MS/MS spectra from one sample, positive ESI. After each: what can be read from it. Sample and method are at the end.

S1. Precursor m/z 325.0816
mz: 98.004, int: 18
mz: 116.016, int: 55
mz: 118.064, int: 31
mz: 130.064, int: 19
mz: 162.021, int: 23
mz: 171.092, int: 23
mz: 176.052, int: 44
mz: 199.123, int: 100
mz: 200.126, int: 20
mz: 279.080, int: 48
Formula candidates: C14H17N2O5S+, score 0.15. tR 320 s.

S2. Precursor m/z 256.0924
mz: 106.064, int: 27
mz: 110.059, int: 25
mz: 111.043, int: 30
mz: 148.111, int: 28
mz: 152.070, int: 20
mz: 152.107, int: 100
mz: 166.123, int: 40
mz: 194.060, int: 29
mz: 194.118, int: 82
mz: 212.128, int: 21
No annotation. tR 337 s.

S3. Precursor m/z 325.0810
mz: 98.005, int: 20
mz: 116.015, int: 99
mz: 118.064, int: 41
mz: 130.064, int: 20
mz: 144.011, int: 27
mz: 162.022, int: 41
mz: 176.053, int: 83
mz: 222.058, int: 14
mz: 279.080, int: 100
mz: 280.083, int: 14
Formula candidates: C14H17N2O5S+, score 0.10. tR 311 s.

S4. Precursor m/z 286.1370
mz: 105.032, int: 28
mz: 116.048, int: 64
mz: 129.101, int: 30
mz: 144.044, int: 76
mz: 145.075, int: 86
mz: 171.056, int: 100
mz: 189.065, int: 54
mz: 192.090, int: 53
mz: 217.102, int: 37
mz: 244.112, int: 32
Tentative composition C15H21NNaO3+. Another ion of the same compound would help confirm this. tR 470 s.
Peak assignments: m/z 144.044 C9H6NO+

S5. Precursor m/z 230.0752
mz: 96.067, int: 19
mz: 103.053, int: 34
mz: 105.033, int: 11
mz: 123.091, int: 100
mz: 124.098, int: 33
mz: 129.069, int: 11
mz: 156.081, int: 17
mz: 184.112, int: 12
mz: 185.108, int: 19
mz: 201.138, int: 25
Formula candidates: C12H12N3S+, score 0.13. tR 278 s.

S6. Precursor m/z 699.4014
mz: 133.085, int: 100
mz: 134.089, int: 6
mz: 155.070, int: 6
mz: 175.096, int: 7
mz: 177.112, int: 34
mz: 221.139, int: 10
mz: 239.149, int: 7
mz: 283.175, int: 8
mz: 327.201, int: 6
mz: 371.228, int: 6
Formula candidates: C40H59O10+, score 0.10. tR 360 s.

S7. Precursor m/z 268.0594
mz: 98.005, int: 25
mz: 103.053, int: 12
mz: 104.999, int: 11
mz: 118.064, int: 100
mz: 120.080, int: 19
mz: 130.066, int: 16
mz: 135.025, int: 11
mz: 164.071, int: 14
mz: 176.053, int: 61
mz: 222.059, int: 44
Formula candidates: C12H14NO4S+, score 0.19. tR 266 s.

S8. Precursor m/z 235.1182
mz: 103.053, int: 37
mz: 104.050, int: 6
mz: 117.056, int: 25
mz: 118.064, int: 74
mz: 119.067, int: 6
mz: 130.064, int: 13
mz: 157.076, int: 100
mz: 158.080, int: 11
Tentative composition C16H15N2+. tR 329 s.
Peak assignments: m/z 103.053 C8H7+; m/z 104.050 C7H6N+; m/z 118.064 C8H8N+; m/z 130.064 C9H8N+; m/z 157.076 C10H9N2+ loss of C6H6

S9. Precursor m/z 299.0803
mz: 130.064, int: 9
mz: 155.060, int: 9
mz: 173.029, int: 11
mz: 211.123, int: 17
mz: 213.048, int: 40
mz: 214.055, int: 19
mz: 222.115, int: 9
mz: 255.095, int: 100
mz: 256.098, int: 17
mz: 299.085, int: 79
Tentative composition C16H15N2O2S+. tR 279 s.
Peak assignments: m/z 130.064 C9H8N+; m/z 155.060 C10H7N2+; m/z 211.123 C14H15N2+ loss of C2O2S; m/z 213.048 C12H9N2S+ loss of C4H6O2; m/z 255.095 C15H15N2S+ loss of CO2; m/z 299.085 precursor

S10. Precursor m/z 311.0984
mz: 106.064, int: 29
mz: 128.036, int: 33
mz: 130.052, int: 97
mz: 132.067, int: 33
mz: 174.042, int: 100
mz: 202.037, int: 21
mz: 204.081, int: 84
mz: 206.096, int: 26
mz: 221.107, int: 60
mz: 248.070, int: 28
Formula candidates: C17H15N2O4+, score 0.09. tR 280 s.

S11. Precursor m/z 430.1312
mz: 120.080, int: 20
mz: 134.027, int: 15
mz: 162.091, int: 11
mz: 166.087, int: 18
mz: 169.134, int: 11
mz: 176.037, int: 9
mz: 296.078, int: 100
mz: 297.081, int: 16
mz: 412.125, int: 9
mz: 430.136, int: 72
Likely O=c1[nH]c(=O)c2nc(-c3c[nH]c4ccccc34)c(=O)n(CC(O)C(O)C(O)CO)c2[nH]1 (C19H19N5O7, [M+H]+). Class: Pteridines and derivatives. tR 277 s.
Peak assignments: m/z 120.080 C8H10N+; m/z 162.091 C10H12NO+; m/z 166.087 C9H12NO2+; m/z 412.125 C19H18N5O6+ loss of H2O; m/z 430.136 precursor
Structure candidates for C19H19N5O7 [M+H]+, most likely first: O=c1[nH]c(=O)c2nc(-c3c[nH]c4ccccc34)c(=O)n(CC(O)C(O)C(O)CO)c2[nH]1 (71%); other (29%)

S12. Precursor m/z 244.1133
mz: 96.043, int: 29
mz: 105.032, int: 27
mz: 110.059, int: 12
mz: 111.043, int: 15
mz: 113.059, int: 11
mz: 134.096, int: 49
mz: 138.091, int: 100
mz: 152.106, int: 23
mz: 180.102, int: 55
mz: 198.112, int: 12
Ion C11H18NO5+, likely [M+H]+ of C11H17NO5; structure open. This scan alone may not settle the call. tR 270 s.
Peak assignments: m/z 96.043 C5H6NO+; m/z 105.032 C7H5O+; m/z 110.059 C6H8NO+; m/z 111.043 C6H7O2+; m/z 113.059 C6H9O2+; m/z 134.096 C9H12N+; m/z 138.091 C8H12NO+; m/z 152.106 C9H14NO+ loss of C2H4O4; m/z 180.102 C10H14NO2+ loss of CH2O2 + H2O; m/z 198.112 C10H16NO3+ loss of CH2O2

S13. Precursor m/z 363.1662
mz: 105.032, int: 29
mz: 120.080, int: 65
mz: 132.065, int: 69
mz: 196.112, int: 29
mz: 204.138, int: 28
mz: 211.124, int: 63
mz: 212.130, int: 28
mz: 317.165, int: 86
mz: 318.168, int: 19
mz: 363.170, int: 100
Formula candidates: C22H23N2O3+, score 0.43. tR 360 s.

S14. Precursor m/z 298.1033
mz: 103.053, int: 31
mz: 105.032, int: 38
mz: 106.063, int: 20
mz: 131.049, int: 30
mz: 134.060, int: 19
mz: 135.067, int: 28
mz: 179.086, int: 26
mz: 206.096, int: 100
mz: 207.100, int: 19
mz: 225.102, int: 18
Formula candidates: C17H16NO4+, score 0.46. tR 264 s.

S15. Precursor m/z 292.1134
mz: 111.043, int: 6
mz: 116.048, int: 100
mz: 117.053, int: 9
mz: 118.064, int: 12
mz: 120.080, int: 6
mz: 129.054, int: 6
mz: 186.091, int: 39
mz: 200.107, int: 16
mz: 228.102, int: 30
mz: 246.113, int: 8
Formula candidates: C15H18NO5+, score 0.31. tR 349 s.

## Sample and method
Organism: Photorhabdus or Xenorhabdus
Acquired on: impact
Preparation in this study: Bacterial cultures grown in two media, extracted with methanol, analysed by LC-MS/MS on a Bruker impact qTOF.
Study design: A screen of 114 Photorhabdus and Xenorhabdus strains from Thailand, each extracted with methanol after growth in two different media. The aim is to profile the secondary metabolites of the strains.
Material: bacterial culture extract
Method: Bruker impact qTOF LC-MS/MS
Extract: methanol
Dataset: PhotoXeno Thai screen
